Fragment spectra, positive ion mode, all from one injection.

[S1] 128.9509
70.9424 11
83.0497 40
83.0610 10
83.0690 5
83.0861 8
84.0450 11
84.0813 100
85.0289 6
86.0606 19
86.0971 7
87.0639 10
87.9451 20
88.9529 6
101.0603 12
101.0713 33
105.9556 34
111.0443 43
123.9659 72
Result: No annotation. RT 7.2 min.

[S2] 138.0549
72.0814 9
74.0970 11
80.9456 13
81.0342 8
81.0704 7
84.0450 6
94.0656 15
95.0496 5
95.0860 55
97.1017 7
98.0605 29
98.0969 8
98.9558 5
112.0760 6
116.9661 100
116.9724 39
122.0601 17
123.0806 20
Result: Best ion formula, uncertain: C7H8NO2+. Much of the strong signal is not assigned to this ion. RT 7.2 min.

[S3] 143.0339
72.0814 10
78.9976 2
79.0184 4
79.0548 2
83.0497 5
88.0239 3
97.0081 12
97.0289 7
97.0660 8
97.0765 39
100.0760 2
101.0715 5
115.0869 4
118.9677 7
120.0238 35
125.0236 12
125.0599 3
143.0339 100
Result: Ion C6H7O4+, likely [M+H]+ of C6H6O4; structure open. RT 7.2 min.

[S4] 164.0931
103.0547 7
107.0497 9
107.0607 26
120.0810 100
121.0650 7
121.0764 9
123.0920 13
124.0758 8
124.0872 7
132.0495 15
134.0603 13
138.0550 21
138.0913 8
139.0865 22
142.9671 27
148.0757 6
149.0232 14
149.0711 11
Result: Low-mass fragments fit 148.0757 C9H10NO+, 124.0758 C7H10NO+, 123.0920 C7H11N2+, 121.0764 C7H9N2+, 121.0650 C8H9O+, 120.0810 C8H10N+, 107.0607 C6H7N2+, 107.0497 C7H7O+, 103.0547 C8H7+. Possible markers: 120.0810 (phenylalanine immonium). RT 7.2 min.

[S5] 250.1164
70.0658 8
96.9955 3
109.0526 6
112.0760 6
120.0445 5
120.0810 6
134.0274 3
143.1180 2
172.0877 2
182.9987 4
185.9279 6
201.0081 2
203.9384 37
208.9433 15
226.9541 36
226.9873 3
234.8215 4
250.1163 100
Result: Ion formula C10H17N3NaO3+; adduct and structure open. This ion alone may not settle the call. RT 7.2 min.

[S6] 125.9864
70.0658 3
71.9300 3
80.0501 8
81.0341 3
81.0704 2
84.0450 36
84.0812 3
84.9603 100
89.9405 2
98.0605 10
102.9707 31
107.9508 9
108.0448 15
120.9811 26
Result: Probably not a sample metabolite as such: calcium adduct ion, CaC3H4NO2+. (p = 0.65). RT 7.3 min.

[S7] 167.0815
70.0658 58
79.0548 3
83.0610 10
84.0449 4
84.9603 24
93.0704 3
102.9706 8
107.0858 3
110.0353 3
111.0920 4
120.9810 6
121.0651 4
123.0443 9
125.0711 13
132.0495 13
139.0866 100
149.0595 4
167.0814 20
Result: Ion C8H11N2O2+, likely [M+H]+ of C8H10N2O2; structure open. (p = 0.75). RT 7.3 min.
Possible structures for C8H10N2O2 [M+H]+ (probability): 18% C=C1NC(=O)C2CCCN2C1=O; 82% something else
Assigned peaks: 167.0814 precursor; 139.0866 C7H11N2O+; 125.0711 C6H9N2O+; 123.0443 C7H7O2+; 83.0610 C4H7N2+; 70.0658 C4H8N+

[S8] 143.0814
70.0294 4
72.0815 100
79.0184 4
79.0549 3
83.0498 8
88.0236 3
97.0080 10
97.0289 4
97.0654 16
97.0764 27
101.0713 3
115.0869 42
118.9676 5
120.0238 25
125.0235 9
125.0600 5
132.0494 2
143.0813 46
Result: Ion C6H11N2O2+, likely [M+H]+ of C6H10N2O2; structure open. (p = 0.75). RT 7.3 min.
Assigned peaks: 143.0813 precursor; 115.0869 C5H11N2O+; 97.0764 C5H9N2+; 97.0289 C5H5O2+; 83.0498 C5H7O+; 79.0184 C5H3O+; 72.0815 C4H10N+; 70.0294 C3H4NO+

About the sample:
Organism or sample type: Streptomyces scabies
Acquired on: Q Exactive
Sample: genotype: wild type; extract: methanol; medium: YMS
Data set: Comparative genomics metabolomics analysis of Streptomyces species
